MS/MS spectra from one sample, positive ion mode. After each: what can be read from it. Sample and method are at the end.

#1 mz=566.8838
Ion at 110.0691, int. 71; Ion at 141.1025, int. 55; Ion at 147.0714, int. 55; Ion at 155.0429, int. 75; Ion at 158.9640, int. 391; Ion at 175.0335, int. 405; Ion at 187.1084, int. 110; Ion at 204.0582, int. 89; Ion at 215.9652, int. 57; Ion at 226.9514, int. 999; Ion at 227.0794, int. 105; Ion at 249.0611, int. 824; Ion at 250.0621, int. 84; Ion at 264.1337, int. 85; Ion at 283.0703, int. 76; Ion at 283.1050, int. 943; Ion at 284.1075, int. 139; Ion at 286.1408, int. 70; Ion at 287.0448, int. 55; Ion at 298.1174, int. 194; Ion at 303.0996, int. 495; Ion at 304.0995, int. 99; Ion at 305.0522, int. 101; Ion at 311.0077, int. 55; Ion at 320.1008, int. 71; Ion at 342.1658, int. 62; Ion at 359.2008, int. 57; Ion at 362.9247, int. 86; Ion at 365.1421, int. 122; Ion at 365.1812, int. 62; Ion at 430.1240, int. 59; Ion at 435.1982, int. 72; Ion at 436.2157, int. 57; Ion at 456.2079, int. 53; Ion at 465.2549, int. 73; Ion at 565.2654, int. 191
Likely inorganic or metal-containing ion. This scan alone may not settle the call. Observed at 95 s.

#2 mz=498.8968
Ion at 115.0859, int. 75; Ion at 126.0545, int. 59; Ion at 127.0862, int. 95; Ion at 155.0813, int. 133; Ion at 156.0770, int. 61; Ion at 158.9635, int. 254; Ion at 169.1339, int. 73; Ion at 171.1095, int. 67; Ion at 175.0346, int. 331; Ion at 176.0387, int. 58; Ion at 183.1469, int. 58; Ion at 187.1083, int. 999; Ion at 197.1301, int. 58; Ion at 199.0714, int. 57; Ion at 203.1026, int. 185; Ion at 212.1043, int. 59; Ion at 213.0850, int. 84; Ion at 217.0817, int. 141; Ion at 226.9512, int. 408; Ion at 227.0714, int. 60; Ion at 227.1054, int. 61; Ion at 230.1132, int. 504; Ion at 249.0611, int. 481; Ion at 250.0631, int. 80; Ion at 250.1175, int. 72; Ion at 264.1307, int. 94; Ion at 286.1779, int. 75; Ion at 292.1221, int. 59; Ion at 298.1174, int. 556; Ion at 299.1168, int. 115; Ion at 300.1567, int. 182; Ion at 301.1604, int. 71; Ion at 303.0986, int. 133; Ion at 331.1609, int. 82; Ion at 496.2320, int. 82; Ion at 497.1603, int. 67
Likely inorganic or metal-containing ion. This scan alone may not settle the call. Observed at 95 s.

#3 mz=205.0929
Ion at 105.0693, int. 23; Ion at 115.0533, int. 402 = C9H7+ (loss of C2H6N2O2); Ion at 116.0590, int. 38; Ion at 117.0567, int. 219; Ion at 118.0644, int. 999 = C8H8N+ (loss of C3H5NO2); Ion at 119.0676, int. 97; Ion at 130.0647, int. 199 = C9H8N+ indolylmethyl (quinolinium); Ion at 132.0799, int. 256 = C9H10N+ (loss of C2H3NO2); Ion at 133.0832, int. 22; Ion at 142.0647, int. 213 = C10H8N+ (loss of CH5NO2); Ion at 143.0721, int. 410; Ion at 144.0795, int. 292 = C10H10N+ (loss of CH3NO2); Ion at 145.0828, int. 25; Ion at 146.0597, int. 726 = C9H8NO+ (loss of C2H5NO); Ion at 147.0626, int. 99; Ion at 155.0604, int. 33; Ion at 159.0916, int. 113 = C10H11N2+ tryptophan immonium; Ion at 170.0602, int. 106 = C11H8NO+ (loss of H2O + NH3); Ion at 188.0704, int. 90 = C11H10NO2+ (loss of NH3)
[M+H]+ of C11H12N2O2, probably Tryptophan, NC(Cc1c[nH]c2ccccc12)C(=O)O. Observed at 98 s.
Possible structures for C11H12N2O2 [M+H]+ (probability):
- Tryptophan, NC(Cc1c[nH]c2ccccc12)C(=O)O 0.72
- other 0.28

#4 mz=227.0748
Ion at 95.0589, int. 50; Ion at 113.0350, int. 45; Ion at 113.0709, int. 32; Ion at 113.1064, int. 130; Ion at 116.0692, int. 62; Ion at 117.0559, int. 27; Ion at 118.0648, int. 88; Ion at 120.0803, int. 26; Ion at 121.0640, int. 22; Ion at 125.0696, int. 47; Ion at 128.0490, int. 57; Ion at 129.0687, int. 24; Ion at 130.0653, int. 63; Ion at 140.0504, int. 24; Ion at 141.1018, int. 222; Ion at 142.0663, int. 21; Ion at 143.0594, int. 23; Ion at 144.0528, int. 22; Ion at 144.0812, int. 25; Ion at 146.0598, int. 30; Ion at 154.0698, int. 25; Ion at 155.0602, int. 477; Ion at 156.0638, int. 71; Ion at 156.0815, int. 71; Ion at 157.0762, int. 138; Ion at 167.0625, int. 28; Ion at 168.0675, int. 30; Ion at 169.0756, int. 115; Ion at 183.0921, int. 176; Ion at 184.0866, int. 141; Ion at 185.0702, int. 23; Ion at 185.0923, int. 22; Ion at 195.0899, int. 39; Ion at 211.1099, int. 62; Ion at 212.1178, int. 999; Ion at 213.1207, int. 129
Best ion formula, uncertain: C11H12N2NaO2+. This ion alone may not settle the call. Much of the strong signal is not assigned to this ion. Observed at 100 s.

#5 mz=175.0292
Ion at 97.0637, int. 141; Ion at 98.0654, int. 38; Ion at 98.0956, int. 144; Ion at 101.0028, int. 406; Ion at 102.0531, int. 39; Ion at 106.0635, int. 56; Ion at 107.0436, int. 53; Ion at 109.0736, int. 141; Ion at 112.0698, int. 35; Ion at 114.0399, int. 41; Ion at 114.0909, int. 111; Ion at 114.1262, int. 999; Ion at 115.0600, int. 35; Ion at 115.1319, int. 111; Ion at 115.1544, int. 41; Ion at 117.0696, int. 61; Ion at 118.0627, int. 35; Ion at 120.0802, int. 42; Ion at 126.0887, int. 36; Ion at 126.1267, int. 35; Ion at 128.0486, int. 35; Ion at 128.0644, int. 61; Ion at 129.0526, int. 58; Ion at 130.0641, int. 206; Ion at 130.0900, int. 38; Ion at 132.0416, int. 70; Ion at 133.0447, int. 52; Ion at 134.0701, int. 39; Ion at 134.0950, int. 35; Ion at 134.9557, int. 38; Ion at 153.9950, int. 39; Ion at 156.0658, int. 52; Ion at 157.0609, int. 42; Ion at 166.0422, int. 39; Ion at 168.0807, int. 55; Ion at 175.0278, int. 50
No confident formula. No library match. Observed at 101 s.

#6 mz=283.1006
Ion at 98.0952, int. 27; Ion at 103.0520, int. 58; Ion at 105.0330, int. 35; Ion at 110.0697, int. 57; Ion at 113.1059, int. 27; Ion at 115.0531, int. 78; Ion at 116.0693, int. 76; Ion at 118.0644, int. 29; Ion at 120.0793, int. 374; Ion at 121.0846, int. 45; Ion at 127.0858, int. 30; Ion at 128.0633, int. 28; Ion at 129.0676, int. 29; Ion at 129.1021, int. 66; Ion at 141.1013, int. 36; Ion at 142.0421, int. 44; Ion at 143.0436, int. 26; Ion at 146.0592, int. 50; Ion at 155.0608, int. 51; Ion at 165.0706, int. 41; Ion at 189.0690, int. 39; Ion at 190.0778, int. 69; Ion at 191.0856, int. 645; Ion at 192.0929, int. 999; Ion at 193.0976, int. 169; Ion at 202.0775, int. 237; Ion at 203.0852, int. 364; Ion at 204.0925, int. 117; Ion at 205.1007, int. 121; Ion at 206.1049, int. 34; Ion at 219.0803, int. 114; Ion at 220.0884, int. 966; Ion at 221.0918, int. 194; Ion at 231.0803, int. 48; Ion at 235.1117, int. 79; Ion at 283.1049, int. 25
Composition C14H16N2NaO3+; not identified further. This ion alone may not settle the call. Much of the strong signal is not assigned to this ion. Observed at 102 s.

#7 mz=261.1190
Ion at 96.0429, int. 44 = C5H6NO+ (loss of C9H11NO2); Ion at 98.0591, int. 278 = C5H8NO+ (loss of C9H9NO2); Ion at 99.0620, int. 22; Ion at 107.0483, int. 999 = C7H7O+ (loss of C7H10N2O2); Ion at 108.0512, int. 78; Ion at 113.0700, int. 119 = C5H9N2O+ (loss of C9H8O2); Ion at 114.0545, int. 22; Ion at 119.0487, int. 119 = C8H7O+ (loss of C6H10N2O2); Ion at 120.0799, int. 38; Ion at 130.0499, int. 61 = C5H8NO3+ (loss of C9H9N); Ion at 132.1013, int. 62; Ion at 136.0751, int. 634 = C8H10NO+ (loss of C6H7NO2); Ion at 137.0772, int. 46; Ion at 147.0436, int. 38; Ion at 153.0653, int. 38; Ion at 154.0731, int. 233; Ion at 155.0806, int. 148 = C7H11N2O2+ (loss of C7H6O); Ion at 188.1066, int. 41 = C12H14NO+ (loss of C2H3NO2); Ion at 198.1125, int. 42; Ion at 233.1289, int. 20; Ion at 244.1194, int. 23
[M+H]+ of C14H16N2O3; probably cyclo(tyrosyl-prolyl), O=C1NC(Cc2ccc(O)cc2)C(=O)N2CCCC12 or a near isomer. Likely class: Carboxylic acids and derivatives. Observed at 103 s.
Possible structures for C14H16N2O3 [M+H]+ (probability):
- cyclo(tyrosyl-prolyl), O=C1NC(Cc2ccc(O)cc2)C(=O)N2CCCC12 0.86
- O=C1NC2CCCN(C2=O)C1Cc1ccc(O)cc1 0.04
- other 0.10

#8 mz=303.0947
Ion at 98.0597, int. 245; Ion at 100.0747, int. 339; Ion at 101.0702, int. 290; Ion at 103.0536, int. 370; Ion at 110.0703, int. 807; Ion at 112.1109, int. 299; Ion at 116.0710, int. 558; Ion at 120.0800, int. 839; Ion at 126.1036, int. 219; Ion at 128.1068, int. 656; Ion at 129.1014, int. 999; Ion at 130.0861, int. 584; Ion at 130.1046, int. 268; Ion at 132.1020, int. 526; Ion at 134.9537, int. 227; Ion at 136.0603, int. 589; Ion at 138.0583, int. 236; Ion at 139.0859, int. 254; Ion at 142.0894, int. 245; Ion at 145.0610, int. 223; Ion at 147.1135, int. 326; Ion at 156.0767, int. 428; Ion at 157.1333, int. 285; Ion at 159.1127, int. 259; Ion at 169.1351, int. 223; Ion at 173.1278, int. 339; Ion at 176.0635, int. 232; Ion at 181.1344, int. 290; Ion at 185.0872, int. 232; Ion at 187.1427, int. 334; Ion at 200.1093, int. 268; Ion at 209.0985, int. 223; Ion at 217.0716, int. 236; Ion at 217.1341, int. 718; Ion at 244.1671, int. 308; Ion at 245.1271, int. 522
Small ions: 116.0710 C5H10NO2+, 112.1109 C7H14N+, 101.0702 C4H9N2O+. Formula candidates: C15H15N2O5+ (73% of fragment height). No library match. Observed at 103 s.

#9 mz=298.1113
Ion at 95.0589, int. 89 = C5H7N2+; Ion at 98.0607, int. 75 = C5H8NO+; Ion at 100.0374, int. 77; Ion at 103.0551, int. 68 = C8H7+ (loss of C3H9N5O5); Ion at 110.0707, int. 999 = C5H8N3+ (loss of C6H8N2O5); Ion at 115.0541, int. 150; Ion at 115.0843, int. 93; Ion at 120.0802, int. 247; Ion at 121.0811, int. 78; Ion at 122.0709, int. 59 = C6H8N3+ (loss of C5H8N2O5); Ion at 126.0901, int. 93 = C7H12NO+ (loss of C4H4N4O4); Ion at 128.0703, int. 98 = C6H10NO2+ (loss of C5H6N4O3); Ion at 129.1033, int. 271 = C6H13N2O+ (loss of C5H3N3O4); Ion at 130.0677, int. 64; Ion at 130.0867, int. 62 = C6H12NO2+ (loss of C5H4N4O3); Ion at 134.0709, int. 73 = C7H8N3+ (loss of C4H8N2O5); Ion at 136.0614, int. 588 = C5H6N5+ (loss of C6H10O5); Ion at 138.1107, int. 92; Ion at 141.0646, int. 60 = C6H9N2O2+ (loss of C5H7N3O3); Ion at 141.1015, int. 73 = C7H13N2O+ (loss of C4H3N3O4); Ion at 142.0396, int. 72; Ion at 147.1136, int. 69; Ion at 148.0618, int. 72 = C6H6N5+ (loss of C5H10O5); Ion at 156.0778, int. 78; Ion at 157.1332, int. 62; Ion at 158.1197, int. 77; Ion at 159.1140, int. 65; Ion at 167.0446, int. 59 = C7H7N2O3+ (loss of C4H9N3O2); Ion at 167.0814, int. 59 = C8H11N2O2+ (loss of C3H5N3O3); Ion at 178.0810, int. 61 = C5H12N3O4+ (loss of C6H4N2O); Ion at 191.0849, int. 65; Ion at 192.0916, int. 120; Ion at 209.1267, int. 61; Ion at 220.0892, int. 245 = C7H14N3O5+ (loss of C4H2N2); Ion at 226.1553, int. 60; Ion at 229.1290, int. 60
Best ion formula, uncertain: C11H16N5O5+. This scan alone may not settle the call. Observed at 105 s.

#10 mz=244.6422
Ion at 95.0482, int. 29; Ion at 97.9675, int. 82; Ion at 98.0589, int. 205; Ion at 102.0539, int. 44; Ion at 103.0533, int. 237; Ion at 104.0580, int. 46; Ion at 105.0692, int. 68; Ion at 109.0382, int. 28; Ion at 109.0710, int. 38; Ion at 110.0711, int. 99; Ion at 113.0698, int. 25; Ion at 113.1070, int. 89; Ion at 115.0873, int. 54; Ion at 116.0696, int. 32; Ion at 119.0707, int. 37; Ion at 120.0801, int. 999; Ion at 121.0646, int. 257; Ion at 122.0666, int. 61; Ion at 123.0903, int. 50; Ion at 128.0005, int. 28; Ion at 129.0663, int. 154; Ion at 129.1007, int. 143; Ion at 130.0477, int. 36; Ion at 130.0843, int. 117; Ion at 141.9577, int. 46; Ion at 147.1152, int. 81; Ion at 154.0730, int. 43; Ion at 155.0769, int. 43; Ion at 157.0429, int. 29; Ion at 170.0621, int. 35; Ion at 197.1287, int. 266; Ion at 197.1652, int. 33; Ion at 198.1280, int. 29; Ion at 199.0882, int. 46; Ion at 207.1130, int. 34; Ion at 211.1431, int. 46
No confident formula. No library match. Observed at 106 s.

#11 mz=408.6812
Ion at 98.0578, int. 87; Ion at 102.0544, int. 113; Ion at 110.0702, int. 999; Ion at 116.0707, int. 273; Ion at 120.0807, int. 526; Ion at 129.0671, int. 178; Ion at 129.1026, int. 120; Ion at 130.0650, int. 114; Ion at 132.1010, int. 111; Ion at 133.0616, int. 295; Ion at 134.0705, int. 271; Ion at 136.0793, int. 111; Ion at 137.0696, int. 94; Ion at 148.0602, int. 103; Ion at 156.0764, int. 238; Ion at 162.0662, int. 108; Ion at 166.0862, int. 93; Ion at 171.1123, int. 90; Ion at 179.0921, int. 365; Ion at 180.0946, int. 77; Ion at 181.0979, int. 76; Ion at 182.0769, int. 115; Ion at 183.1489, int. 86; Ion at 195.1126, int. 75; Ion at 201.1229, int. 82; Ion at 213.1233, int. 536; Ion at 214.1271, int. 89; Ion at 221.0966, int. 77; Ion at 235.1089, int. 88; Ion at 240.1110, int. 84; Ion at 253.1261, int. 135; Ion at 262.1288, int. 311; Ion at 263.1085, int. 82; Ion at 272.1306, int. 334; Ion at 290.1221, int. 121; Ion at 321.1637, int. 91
Small ions: 116.0707 C5H10NO2+, 102.0544 C4H8NO2+. No confident formula. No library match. Observed at 111 s.

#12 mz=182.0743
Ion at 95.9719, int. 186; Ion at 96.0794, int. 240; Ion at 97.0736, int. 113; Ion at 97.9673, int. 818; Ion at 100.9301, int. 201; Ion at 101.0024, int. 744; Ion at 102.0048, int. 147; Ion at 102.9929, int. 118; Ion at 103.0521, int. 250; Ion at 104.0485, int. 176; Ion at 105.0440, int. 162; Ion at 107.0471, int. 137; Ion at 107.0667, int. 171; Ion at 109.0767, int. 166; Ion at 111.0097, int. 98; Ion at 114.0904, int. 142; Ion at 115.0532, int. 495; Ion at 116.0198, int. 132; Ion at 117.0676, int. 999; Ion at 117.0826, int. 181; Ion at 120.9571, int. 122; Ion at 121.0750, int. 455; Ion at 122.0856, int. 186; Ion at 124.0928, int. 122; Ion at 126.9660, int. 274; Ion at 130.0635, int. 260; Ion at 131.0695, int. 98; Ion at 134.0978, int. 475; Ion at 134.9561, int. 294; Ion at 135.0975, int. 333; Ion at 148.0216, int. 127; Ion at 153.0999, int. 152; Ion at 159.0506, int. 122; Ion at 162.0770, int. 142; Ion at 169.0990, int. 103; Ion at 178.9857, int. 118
Small ions: 109.0767 C6H9N2+. No confident formula. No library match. Observed at 112 s.

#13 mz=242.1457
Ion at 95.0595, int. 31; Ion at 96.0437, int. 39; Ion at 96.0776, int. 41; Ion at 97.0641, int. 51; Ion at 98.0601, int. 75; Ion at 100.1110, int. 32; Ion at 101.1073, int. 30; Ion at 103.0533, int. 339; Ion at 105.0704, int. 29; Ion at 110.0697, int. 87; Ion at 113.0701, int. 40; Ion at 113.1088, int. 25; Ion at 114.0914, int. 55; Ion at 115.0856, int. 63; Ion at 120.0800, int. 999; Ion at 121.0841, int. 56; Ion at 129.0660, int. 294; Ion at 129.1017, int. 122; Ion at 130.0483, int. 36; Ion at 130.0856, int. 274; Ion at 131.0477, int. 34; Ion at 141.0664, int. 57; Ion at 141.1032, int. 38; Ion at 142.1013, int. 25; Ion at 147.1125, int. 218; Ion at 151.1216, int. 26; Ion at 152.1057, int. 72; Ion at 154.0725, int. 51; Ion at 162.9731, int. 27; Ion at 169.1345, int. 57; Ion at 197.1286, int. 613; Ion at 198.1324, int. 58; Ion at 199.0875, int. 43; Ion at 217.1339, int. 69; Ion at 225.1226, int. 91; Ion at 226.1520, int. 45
Formula candidates: C11H20N3O3+ (93% of fragment height). If right, neutral C11H19N3O3, [M+H]+. If C11H20N3O3+: peaks explained: 225.1226 C11H17N2O3+, 197.1286 C10H17N2O2+, 169.1345 C9H17N2O+, 152.1057 C9H14NO+, 147.1125 C6H15N2O2+, 141.0664 C6H9N2O2+, 130.0856 C6H12NO2+, 129.1017 C6H13N2O+, 129.0660 C5H9N2O2+, 115.0856 C5H11N2O+, 114.0914 C6H12NO+, 110.0697 C5H8N3+, 103.0533 C8H7+, 98.0601 C5H8NO+, 97.0641 C6H9O+. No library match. Observed at 115 s.

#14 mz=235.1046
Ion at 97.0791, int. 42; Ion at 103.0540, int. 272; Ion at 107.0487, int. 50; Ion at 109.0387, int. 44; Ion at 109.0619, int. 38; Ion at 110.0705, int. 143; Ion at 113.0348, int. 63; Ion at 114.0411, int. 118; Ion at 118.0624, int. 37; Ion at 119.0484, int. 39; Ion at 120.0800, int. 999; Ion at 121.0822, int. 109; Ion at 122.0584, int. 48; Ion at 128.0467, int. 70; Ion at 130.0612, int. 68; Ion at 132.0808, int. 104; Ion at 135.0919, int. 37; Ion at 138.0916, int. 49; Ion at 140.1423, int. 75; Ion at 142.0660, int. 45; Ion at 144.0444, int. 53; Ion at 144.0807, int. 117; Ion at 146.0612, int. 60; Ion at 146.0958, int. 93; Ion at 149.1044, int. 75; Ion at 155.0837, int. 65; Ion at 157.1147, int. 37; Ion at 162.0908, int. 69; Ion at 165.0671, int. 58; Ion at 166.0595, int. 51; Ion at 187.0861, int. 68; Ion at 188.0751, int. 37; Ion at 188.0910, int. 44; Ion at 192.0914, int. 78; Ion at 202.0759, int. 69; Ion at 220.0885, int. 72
Formula candidates: C12H15N2O3+ (75% of fragment height). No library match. Observed at 116 s.

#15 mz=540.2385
Ion at 120.0795, int. 187; Ion at 130.0494, int. 145 = C5H8NO3+; Ion at 136.0747, int. 263; Ion at 147.0763, int. 114 = C5H11N2O3+; Ion at 155.0822, int. 94; Ion at 166.0866, int. 175 = C9H12NO2+; Ion at 170.0448, int. 190; Ion at 198.0873, int. 109; Ion at 199.0717, int. 452; Ion at 199.1805, int. 336 = C11H23N2O+; Ion at 216.0980, int. 802; Ion at 226.1199, int. 280; Ion at 227.0660, int. 189; Ion at 227.1762, int. 128; Ion at 230.1133, int. 386; Ion at 235.1079, int. 217; Ion at 244.0937, int. 401; Ion at 244.1288, int. 161; Ion at 259.1103, int. 152; Ion at 261.1231, int. 999; Ion at 262.1266, int. 184; Ion at 264.1319, int. 158; Ion at 276.1206, int. 140; Ion at 281.1139, int. 353; Ion at 283.1066, int. 313; Ion at 284.1049, int. 108; Ion at 314.0753, int. 303 = C8H17N3O8P+; Ion at 327.1668, int. 123; Ion at 329.1825, int. 651; Ion at 341.1834, int. 102; Ion at 373.1713, int. 570; Ion at 374.1737, int. 100; Ion at 394.1758, int. 118; Ion at 442.2646, int. 784 = C20H36N5O6+ (loss of H3PO4); Ion at 443.2659, int. 188; Ion at 540.2429, int. 107 = C20H39N5O10P+ (precursor)
Likely formula C20H38N5O10P ([M+H]+, ion C20H39N5O10P+). This scan alone may not settle the call. Observed at 117 s.

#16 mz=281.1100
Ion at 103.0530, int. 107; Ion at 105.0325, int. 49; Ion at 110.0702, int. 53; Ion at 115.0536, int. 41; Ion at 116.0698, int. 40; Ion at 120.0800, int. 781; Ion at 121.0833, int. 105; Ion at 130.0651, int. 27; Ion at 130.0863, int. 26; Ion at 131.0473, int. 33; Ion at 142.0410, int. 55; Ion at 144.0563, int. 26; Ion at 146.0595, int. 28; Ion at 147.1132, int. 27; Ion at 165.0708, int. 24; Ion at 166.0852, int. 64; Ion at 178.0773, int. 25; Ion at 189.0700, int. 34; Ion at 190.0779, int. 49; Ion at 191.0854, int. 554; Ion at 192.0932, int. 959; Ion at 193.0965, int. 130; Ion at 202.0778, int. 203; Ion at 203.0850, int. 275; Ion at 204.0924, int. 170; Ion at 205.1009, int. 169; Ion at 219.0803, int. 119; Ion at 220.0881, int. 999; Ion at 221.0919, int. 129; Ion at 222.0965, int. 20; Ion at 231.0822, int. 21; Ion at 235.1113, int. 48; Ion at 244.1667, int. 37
Composition C13H17N2O5+; not identified further. This scan alone may not settle the call. Much of the strong signal is not assigned to this ion. Observed at 119 s.

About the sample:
Organism or sample type: Photorhabdus or Xenorhabdus
MS platform: impact
Study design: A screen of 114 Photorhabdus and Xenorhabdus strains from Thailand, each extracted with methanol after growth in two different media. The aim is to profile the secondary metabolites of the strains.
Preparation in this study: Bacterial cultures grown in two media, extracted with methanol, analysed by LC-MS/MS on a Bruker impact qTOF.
Method: Bruker impact qTOF LC-MS/MS
Extract: methanol
Material: bacterial culture extract
Project: PhotoXeno Thai screen
Tags: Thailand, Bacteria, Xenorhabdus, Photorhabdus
